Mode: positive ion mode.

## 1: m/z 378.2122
# Strong [above 20% of base peak]
57.034 [C3H5O+] / 71.050 [C4H7O+] / 85.066 [C5H9O+] / 97.065 [C6H9O+] / 99.045 [C5H7O2+] / 119.086 [C9H11+] / 123.081 [C8H11O+]
# Weak [below 20%]
55.055 [C4H7+] / 59.050 [C3H7O+] / 61.005 / 67.055 [C5H7+] / 69.034 [C4H5O+] / 69.071 [C5H9+] / 73.066 [C4H9O+] / 83.050 [C5H7O+] / 85.030 [C4H5O2+] / 91.055 [C7H7+] / 95.087 [C7H11+] / 101.060 [C5H9O2+] / 109.065 [C7H9O+] / 109.102 / 113.060 [C6H9O2+] / 115.076 [C6H11O2+] / 131.070 [C6H11O3+] / 141.091 [C8H13O2+] / 142.099 / 192.098 / 206.102 / 234.829 / 240.999 / 254.061 / 292.692 / 304.918
Result: Likely formula C17H28O8 ([M+NH4]+, ion C17H32NO8+). Observed at 1497 s.
Chance of each structure for C17H28O8 [M+NH4]+: C(OCC(COCC1CO1)(COCC1CO1)COCC1CO1)C1CO1: 0.17 | CC(C)(COCC1CO1)C(OCC1CO1)(OCC1CO1)OCC1CO1: 0.04 | not listed: 0.79

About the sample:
Source given for the study: environmental samples
Method: hydroxyl derivatization
Material: fracking fluid
Project: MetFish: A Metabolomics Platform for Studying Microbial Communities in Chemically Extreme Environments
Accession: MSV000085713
